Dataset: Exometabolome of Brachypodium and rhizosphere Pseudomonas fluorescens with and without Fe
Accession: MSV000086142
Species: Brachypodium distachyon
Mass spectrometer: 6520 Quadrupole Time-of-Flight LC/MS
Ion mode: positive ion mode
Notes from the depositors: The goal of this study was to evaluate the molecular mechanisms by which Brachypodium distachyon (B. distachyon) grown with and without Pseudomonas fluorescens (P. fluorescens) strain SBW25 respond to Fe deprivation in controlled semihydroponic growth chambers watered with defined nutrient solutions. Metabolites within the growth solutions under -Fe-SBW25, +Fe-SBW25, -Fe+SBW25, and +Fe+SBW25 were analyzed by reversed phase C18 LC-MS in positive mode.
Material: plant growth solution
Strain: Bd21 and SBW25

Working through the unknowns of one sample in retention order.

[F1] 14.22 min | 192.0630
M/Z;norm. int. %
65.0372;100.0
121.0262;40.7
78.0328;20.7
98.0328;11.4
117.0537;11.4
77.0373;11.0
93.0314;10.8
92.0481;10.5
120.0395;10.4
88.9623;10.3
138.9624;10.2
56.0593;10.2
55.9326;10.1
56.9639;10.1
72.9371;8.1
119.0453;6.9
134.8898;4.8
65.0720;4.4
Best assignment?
Ion C10H10NO3+, likely [M+H]+ of C10H9NO3; structure open. A better scan would help confirm this.
Peaks: 65.0372 = C5H5+; 77.0373 = C6H5+; 78.0328 = C5H4N+; 92.0481 = C6H6N+

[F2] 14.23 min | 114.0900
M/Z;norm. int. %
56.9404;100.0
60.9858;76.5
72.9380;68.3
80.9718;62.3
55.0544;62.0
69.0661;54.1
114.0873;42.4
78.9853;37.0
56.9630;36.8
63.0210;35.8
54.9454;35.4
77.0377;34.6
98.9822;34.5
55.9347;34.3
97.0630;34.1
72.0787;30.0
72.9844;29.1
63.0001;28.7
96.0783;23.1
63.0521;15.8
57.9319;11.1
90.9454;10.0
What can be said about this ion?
Best ion formula, uncertain: C6H12NO+. Much of the strong signal is not assigned to this ion.

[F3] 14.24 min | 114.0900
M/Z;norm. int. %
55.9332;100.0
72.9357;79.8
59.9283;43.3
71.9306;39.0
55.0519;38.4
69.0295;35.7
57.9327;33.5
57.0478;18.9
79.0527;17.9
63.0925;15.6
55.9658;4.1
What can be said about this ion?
Reads as inorganic or metal-containing ion.

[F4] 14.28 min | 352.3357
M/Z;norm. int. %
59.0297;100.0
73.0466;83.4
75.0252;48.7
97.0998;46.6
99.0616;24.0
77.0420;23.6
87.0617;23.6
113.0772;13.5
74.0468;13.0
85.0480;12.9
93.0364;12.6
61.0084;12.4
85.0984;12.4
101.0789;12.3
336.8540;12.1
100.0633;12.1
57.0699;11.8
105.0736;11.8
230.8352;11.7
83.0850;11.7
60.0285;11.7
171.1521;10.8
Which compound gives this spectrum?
Low-mass fragments fit 97.0998 C7H13+, 83.0850 C6H11+, 57.0699 C4H9+. No confident formula. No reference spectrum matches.

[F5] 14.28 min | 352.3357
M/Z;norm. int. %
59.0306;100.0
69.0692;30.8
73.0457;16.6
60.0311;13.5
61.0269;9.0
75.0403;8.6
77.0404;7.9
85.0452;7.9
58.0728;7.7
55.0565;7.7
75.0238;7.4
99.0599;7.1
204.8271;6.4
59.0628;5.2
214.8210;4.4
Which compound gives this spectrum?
Low-mass fragments fit 69.0692 C5H9+, 61.0269 C2H5O2+. No confident formula. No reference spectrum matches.

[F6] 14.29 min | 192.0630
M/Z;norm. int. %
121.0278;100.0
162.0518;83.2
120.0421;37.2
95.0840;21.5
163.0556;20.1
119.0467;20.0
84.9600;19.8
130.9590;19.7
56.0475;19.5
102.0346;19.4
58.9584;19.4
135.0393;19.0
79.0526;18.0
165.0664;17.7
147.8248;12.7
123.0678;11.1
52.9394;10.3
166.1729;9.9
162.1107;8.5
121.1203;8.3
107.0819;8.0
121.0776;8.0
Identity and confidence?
Best ion formula, uncertain: C10H10NO3+. A better scan would help confirm this.

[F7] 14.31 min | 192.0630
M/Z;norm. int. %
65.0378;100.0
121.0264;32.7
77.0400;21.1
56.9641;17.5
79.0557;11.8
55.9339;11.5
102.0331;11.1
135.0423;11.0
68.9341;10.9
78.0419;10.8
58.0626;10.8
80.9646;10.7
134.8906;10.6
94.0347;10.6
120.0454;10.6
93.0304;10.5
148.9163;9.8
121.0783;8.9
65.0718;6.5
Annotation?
Ion C10H10NO3+, likely [M+H]+ of C10H9NO3; structure open. A better scan would help confirm this.
Peaks: 65.0378 = C5H5+; 102.0331 = C7H4N+ (loss of C3H6O3); 121.0264 = C7H5O2+ (loss of C3H5NO); 135.0423 = C8H7O2+ (loss of C2H3NO)

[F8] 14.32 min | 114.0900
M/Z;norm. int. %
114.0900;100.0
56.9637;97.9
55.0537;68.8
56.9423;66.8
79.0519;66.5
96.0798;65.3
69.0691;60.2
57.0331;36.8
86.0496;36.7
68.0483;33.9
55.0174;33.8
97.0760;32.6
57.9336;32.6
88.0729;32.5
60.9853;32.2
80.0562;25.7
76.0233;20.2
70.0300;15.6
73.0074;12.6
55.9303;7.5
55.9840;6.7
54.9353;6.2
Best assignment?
Best ion formula, uncertain: C6H12NO+.

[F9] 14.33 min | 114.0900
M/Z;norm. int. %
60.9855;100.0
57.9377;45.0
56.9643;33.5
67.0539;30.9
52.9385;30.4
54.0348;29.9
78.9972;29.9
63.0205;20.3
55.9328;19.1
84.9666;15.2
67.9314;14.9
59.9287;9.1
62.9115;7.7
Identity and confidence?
Best ion formula, uncertain: C6H12NO+. A better scan would help confirm this. Much of the strong signal is not assigned to this ion.

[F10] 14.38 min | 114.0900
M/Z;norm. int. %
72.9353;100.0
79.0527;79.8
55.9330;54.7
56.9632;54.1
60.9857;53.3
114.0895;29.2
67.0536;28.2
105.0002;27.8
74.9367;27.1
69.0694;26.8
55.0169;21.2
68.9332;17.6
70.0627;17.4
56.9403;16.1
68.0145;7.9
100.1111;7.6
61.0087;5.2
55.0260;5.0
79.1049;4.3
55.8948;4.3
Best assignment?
Ion formula C6H12NO+; adduct and structure open. A better scan would help confirm this. Much of the strong signal is not assigned to this ion.

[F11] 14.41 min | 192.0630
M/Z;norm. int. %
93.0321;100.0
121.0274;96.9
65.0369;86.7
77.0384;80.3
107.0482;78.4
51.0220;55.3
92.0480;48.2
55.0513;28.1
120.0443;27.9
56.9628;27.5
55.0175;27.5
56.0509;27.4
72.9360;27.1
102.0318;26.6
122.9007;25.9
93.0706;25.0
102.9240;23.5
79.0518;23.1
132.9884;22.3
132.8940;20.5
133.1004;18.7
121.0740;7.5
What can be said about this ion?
Ion C10H10NO3+, likely [M+H]+ of C10H9NO3; structure open. A better scan would help confirm this.
Peaks: 51.0220 = C4H3+; 55.0175 = C3H3O+; 77.0384 = C6H5+; 92.0480 = C6H6N+; 93.0321 = C6H5O+ (loss of C4H5NO2); 107.0482 = C7H7O+ (loss of C3H3NO2); 120.0443 = C7H6NO+ (loss of C3H4O2); 121.0274 = C7H5O2+ (loss of C3H5NO)

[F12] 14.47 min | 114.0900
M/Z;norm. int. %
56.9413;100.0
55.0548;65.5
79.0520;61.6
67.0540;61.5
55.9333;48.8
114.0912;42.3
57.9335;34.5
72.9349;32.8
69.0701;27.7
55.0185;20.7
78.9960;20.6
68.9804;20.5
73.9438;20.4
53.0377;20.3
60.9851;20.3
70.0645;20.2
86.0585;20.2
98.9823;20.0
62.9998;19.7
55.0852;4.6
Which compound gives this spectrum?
Ion C6H12NO+, likely [M+H]+ of C6H11NO; structure open.

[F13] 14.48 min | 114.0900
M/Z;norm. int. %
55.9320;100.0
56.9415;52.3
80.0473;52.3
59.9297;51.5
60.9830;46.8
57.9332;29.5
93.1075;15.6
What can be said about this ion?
Reads as inorganic or metal-containing ion.

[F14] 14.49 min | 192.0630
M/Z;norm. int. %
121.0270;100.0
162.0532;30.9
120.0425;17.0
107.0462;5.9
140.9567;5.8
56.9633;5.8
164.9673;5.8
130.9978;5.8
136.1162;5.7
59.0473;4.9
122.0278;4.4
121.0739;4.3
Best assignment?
Best ion formula, uncertain: C10H10NO3+.
Peaks: 120.0425 = C7H6NO+ (loss of C3H4O2); 121.0270 = C7H5O2+ (loss of C3H5NO); 162.0532 = C9H8NO2+ (loss of CH2O)

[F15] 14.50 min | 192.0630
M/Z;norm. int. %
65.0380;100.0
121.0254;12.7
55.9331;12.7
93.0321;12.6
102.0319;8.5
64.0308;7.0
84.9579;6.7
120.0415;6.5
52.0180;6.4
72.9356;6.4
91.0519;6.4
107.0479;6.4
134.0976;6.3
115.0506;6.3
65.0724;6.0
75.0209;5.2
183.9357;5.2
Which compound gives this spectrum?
Best ion formula, uncertain: C10H10NO3+. A better scan would help confirm this.
Peaks: 52.0180 = C3H2N+; 65.0380 = C5H5+; 93.0321 = C6H5O+ (loss of C4H5NO2); 102.0319 = C7H4N+ (loss of C3H6O3); 107.0479 = C7H7O+ (loss of C3H3NO2)

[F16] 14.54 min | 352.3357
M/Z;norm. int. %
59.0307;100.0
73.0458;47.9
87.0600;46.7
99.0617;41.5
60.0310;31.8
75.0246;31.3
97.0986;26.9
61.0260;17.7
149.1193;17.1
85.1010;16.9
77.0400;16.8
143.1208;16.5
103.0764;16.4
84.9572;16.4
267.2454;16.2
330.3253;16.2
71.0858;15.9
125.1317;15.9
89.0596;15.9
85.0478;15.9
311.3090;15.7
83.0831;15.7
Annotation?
Low-mass fragments fit 125.1317 C9H17+, 89.0596 C4H9O2+, 85.1010 C6H13+, 71.0858 C5H11+. No confident formula. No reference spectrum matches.

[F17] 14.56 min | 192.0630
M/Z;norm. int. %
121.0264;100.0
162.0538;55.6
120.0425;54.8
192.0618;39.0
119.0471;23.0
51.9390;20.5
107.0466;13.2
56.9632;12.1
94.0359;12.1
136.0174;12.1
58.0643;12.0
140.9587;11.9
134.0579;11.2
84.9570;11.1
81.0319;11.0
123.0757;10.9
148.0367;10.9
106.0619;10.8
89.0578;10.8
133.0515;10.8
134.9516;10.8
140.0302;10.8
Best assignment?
Ion C10H10NO3+, likely [M+H]+ of C10H9NO3; structure open. A better scan would help confirm this.
Peaks: 81.0319 = C5H5O+; 119.0471 = C8H7O+ (loss of C2H3NO2); 120.0425 = C7H6NO+ (loss of C3H4O2); 121.0264 = C7H5O2+ (loss of C3H5NO); 133.0515 = C8H7NO+•; 134.0579 = C8H8NO+ (loss of C2H2O2); 162.0538 = C9H8NO2+ (loss of CH2O); 192.0618 = C10H10NO3+ (precursor)

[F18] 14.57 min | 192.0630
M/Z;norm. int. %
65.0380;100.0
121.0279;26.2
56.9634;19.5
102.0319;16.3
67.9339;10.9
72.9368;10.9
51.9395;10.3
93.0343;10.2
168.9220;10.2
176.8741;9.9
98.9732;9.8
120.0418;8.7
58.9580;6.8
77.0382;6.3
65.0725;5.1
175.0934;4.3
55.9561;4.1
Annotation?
Ion C10H10NO3+, likely [M+H]+ of C10H9NO3; structure open. A better scan would help confirm this.
Peaks: 65.0380 = C5H5+; 77.0382 = C6H5+; 102.0319 = C7H4N+ (loss of C3H6O3); 121.0279 = C7H5O2+ (loss of C3H5NO)

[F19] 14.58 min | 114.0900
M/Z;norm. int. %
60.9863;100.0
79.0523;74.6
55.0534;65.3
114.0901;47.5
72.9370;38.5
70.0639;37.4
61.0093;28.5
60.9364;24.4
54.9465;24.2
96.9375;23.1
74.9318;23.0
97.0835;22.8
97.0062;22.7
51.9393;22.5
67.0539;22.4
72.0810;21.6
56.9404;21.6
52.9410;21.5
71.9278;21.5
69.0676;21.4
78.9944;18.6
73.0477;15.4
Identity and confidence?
Best ion formula, uncertain: C6H12NO+. Much of the strong signal is not assigned to this ion.

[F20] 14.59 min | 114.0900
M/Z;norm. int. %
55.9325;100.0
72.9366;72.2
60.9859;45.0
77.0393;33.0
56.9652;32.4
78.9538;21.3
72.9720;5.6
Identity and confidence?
Reads as inorganic or metal-containing ion.

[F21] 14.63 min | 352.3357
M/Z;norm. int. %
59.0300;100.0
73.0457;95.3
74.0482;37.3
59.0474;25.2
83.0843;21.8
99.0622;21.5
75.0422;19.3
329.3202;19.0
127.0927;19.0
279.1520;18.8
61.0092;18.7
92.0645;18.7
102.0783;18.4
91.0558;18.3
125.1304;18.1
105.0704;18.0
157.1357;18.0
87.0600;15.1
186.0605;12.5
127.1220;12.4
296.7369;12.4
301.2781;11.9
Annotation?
Low-mass fragments fit 127.1220 C7H15N2+, 125.1304 C9H17+, 83.0843 C6H11+. No confident formula. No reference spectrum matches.

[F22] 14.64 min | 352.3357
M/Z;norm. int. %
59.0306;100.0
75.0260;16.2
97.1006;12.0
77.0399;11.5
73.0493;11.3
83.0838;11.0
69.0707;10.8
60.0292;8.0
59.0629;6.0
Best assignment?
Low-mass fragments fit 97.1006 C7H13+, 83.0838 C6H11+. No confident formula. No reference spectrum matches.
